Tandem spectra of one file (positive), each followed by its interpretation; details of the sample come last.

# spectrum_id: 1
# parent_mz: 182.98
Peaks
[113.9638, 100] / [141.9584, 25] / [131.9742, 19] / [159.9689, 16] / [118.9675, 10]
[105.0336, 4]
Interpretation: Likely inorganic or metal-containing ion. Elutes at 462 s.

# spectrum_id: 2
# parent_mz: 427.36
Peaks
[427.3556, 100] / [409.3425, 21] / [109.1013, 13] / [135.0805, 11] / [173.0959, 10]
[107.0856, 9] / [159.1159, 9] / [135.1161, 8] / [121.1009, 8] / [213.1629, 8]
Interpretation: By mass alone: 135.1161 C10H15+, 135.0805 C9H11O+, 109.1013 C8H13+, 107.0856 C8H11+. No formula scored well. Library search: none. Elutes at 463 s.

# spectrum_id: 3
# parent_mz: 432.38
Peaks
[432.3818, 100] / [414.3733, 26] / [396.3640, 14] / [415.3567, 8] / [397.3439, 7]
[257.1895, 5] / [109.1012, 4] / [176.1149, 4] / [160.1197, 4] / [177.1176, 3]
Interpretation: By mass alone: 109.1012 C8H13+. No formula scored well. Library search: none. Elutes at 466 s.

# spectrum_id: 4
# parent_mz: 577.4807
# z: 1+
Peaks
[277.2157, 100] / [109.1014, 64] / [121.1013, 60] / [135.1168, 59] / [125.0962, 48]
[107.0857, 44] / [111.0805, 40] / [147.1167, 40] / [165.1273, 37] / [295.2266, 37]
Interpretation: By mass alone: 165.1273 C11H17O+, 147.1167 C11H15+, 135.1168 C10H15+, 125.0962 C8H13O+, 111.0805 C7H11O+, 109.1014 C8H13+, 107.0857 C8H11+. No formula scored well. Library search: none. Elutes at 468 s.

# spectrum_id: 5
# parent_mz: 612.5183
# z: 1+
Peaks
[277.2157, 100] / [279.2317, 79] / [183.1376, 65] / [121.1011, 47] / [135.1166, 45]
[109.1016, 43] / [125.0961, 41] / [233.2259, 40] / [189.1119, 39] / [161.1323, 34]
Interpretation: By mass alone: 161.1323 C12H17+, 135.1166 C10H15+, 125.0961 C8H13O+, 109.1016 C8H13+. No formula scored well. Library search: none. Elutes at 468 s.

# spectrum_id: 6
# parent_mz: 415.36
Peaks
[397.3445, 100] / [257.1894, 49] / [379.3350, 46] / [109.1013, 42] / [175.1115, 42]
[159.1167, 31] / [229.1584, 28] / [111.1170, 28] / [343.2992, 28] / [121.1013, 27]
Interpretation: By mass alone: 159.1167 C12H15+, 111.1170 C8H15+, 109.1013 C8H13+. No formula scored well. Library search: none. Elutes at 468 s.

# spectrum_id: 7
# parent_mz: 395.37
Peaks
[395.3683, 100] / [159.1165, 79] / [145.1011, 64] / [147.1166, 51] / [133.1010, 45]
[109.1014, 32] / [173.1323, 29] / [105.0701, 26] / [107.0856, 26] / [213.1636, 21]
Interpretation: By mass alone: 173.1323 C13H17+, 159.1165 C12H15+, 147.1166 C11H15+, 145.1011 C11H13+, 133.1010 C10H13+, 109.1014 C8H13+, 107.0856 C8H11+, 105.0701 C8H9+. No formula scored well. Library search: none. Elutes at 468 s.

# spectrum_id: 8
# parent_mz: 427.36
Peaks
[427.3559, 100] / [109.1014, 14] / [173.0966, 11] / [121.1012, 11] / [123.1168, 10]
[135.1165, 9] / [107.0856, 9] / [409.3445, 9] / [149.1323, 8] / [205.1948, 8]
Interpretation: By mass alone: 149.1323 C11H17+, 135.1165 C10H15+, 123.1168 C9H15+, 109.1014 C8H13+, 107.0856 C8H11+. No formula scored well. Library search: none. Elutes at 471 s.

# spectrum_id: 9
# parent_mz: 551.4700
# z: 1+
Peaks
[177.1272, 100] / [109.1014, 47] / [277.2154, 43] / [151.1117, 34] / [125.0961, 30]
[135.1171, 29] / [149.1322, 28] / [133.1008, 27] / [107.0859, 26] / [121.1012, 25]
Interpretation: By mass alone: 151.1117 C10H15O+, 149.1322 C11H17+, 135.1171 C10H15+, 133.1008 C10H13+, 125.0961 C8H13O+, 109.1014 C8H13+, 107.0859 C8H11+. No formula scored well. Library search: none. Elutes at 471 s.

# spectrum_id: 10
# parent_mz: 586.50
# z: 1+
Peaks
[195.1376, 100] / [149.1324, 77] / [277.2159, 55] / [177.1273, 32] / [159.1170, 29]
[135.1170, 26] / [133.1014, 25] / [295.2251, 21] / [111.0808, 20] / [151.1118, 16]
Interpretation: By mass alone: 159.1170 C12H15+, 151.1118 C10H15O+, 149.1324 C11H17+, 135.1170 C10H15+, 133.1014 C10H13+, 111.0808 C7H11O+. No formula scored well. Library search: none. Elutes at 471 s.

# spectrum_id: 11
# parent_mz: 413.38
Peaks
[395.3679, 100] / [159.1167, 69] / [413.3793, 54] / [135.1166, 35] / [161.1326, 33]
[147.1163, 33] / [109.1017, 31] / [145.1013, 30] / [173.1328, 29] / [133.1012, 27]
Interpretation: By mass alone: 173.1328 C13H17+, 161.1326 C12H17+, 159.1167 C12H15+, 147.1163 C11H15+, 145.1013 C11H13+, 135.1166 C10H15+, 133.1012 C10H13+, 109.1017 C8H13+. No formula scored well. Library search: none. Elutes at 473 s.

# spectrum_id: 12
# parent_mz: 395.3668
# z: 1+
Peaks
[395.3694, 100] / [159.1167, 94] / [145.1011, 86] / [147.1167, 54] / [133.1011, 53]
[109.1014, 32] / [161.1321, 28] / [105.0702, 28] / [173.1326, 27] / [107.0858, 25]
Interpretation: By mass alone: 173.1326 C13H17+, 161.1321 C12H17+, 159.1167 C12H15+, 147.1167 C11H15+, 145.1011 C11H13+, 133.1011 C10H13+, 109.1014 C8H13+, 107.0858 C8H11+, 105.0702 C8H9+. No formula scored well. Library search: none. Elutes at 474 s.

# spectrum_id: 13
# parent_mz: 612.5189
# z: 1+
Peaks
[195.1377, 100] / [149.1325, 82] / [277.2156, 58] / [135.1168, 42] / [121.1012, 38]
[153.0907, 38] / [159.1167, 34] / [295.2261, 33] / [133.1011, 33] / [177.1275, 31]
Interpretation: By mass alone: 159.1167 C12H15+, 149.1325 C11H17+, 135.1168 C10H15+, 133.1011 C10H13+. No formula scored well. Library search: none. Elutes at 474 s.

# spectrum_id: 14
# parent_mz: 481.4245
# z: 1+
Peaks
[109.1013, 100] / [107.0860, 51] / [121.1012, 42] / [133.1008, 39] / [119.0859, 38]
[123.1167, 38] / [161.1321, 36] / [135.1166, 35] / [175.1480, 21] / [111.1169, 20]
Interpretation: By mass alone: 161.1321 C12H17+, 135.1166 C10H15+, 133.1008 C10H13+, 123.1167 C9H15+, 119.0859 C9H11+, 111.1169 C8H15+, 109.1013 C8H13+, 107.0860 C8H11+. No formula scored well. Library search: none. Elutes at 477 s.

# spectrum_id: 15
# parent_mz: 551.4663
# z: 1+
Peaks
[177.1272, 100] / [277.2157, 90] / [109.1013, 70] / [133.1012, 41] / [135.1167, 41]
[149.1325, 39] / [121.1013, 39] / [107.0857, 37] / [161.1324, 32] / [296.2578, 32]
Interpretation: By mass alone: 161.1324 C12H17+, 149.1325 C11H17+, 135.1167 C10H15+, 133.1012 C10H13+, 109.1013 C8H13+, 107.0857 C8H11+. No formula scored well. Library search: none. Elutes at 477 s.

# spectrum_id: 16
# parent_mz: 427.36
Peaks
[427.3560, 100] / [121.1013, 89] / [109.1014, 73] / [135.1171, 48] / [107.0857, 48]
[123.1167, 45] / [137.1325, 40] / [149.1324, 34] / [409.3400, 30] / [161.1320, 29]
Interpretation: By mass alone: 161.1320 C12H17+, 149.1324 C11H17+, 137.1325 C10H17+, 135.1171 C10H15+, 123.1167 C9H15+, 109.1014 C8H13+, 107.0857 C8H11+. No formula scored well. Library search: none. Elutes at 478 s.

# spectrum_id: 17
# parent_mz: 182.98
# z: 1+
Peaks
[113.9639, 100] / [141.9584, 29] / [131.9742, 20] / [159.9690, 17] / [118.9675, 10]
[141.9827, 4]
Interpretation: Likely inorganic or metal-containing ion. Elutes at 479 s.

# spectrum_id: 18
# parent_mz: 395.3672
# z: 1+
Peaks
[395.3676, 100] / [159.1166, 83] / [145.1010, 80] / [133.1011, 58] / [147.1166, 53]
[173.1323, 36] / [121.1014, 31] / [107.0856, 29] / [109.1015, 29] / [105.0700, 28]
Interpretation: By mass alone: 173.1323 C13H17+, 159.1166 C12H15+, 147.1166 C11H15+, 145.1010 C11H13+, 133.1011 C10H13+, 109.1015 C8H13+, 107.0856 C8H11+, 105.0700 C8H9+. No formula scored well. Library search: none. Elutes at 479 s.

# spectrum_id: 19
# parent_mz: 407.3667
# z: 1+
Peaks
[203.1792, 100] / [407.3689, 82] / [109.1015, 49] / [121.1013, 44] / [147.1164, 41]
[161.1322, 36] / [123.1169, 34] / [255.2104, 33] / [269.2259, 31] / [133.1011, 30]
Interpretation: By mass alone: 161.1322 C12H17+, 147.1164 C11H15+, 133.1011 C10H13+, 123.1169 C9H15+, 109.1015 C8H13+. No formula scored well. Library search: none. Elutes at 482 s.

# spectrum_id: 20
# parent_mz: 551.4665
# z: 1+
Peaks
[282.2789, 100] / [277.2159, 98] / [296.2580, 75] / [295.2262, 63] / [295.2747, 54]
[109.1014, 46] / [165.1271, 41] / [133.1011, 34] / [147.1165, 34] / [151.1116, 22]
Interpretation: By mass alone: 165.1271 C11H17O+, 151.1116 C10H15O+, 147.1165 C11H15+, 133.1011 C10H13+, 109.1014 C8H13+. No formula scored well. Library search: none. Elutes at 484 s.

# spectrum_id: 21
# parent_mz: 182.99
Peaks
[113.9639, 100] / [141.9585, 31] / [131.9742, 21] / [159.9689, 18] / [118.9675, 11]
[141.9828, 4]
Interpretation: Likely inorganic or metal-containing ion. Elutes at 486 s.

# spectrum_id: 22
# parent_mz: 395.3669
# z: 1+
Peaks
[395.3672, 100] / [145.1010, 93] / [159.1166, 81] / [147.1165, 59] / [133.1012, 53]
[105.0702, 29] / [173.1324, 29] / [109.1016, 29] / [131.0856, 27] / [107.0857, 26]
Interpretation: By mass alone: 173.1324 C13H17+, 159.1166 C12H15+, 147.1165 C11H15+, 145.1010 C11H13+, 133.1012 C10H13+, 131.0856 C10H11+, 109.1016 C8H13+, 107.0857 C8H11+, 105.0702 C8H9+. No formula scored well. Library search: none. Elutes at 491 s.

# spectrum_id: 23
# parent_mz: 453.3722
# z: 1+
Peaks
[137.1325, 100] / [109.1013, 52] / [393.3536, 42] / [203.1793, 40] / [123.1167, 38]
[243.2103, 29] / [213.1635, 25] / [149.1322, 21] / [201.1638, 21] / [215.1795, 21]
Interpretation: By mass alone: 149.1322 C11H17+, 137.1325 C10H17+, 123.1167 C9H15+, 109.1013 C8H13+. No formula scored well. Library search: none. Elutes at 491 s.

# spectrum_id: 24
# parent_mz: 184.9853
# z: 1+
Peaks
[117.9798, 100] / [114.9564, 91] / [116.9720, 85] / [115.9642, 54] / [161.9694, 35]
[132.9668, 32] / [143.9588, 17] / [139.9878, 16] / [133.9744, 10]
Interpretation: Likely inorganic or metal-containing ion. Elutes at 492 s.

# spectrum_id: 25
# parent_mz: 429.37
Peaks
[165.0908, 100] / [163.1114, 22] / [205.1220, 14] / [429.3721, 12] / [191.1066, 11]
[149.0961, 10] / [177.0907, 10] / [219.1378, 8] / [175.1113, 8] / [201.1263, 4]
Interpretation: By mass alone: 149.0961 C10H13O+. No formula scored well. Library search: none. Elutes at 494 s.

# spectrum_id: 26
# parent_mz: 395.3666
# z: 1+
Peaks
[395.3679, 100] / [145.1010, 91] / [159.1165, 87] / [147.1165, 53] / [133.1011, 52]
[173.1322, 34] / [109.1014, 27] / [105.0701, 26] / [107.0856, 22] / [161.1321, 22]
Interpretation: By mass alone: 173.1322 C13H17+, 161.1321 C12H17+, 159.1165 C12H15+, 147.1165 C11H15+, 145.1010 C11H13+, 133.1011 C10H13+, 109.1014 C8H13+, 107.0856 C8H11+, 105.0701 C8H9+. No formula scored well. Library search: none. Elutes at 496 s.

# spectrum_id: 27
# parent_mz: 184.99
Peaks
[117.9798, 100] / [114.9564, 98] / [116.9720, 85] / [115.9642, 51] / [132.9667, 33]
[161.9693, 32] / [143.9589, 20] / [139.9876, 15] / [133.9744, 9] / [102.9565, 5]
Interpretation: Likely inorganic or metal-containing ion. Elutes at 499 s.

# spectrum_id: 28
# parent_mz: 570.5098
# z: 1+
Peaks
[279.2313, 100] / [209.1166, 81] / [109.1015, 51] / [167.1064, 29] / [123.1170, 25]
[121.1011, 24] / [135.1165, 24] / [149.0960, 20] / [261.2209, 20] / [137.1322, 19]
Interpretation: By mass alone: 149.0960 C10H13O+, 137.1322 C10H17+, 135.1165 C10H15+, 123.1170 C9H15+, 109.1015 C8H13+. No formula scored well. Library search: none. Elutes at 501 s.

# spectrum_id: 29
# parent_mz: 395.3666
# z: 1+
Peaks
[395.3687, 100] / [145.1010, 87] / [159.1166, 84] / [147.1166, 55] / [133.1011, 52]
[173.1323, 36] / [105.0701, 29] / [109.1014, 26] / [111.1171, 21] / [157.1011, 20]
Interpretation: By mass alone: 173.1323 C13H17+, 159.1166 C12H15+, 157.1011 C12H13+, 147.1166 C11H15+, 145.1010 C11H13+, 133.1011 C10H13+, 111.1171 C8H15+, 109.1014 C8H13+, 105.0701 C8H9+. No formula scored well. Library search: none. Elutes at 501 s.

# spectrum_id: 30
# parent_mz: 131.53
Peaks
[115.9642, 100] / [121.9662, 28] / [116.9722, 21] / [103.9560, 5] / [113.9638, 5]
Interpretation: Likely inorganic or metal-containing ion. Elutes at 502 s.

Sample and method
Organisms in the study include: Homo sapiens, Felis catus
MS platform: qExactive
Method: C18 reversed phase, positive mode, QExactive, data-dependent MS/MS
Extract: 70% methanol swab extract
Data set: Fermentation Festival Samples GNPS
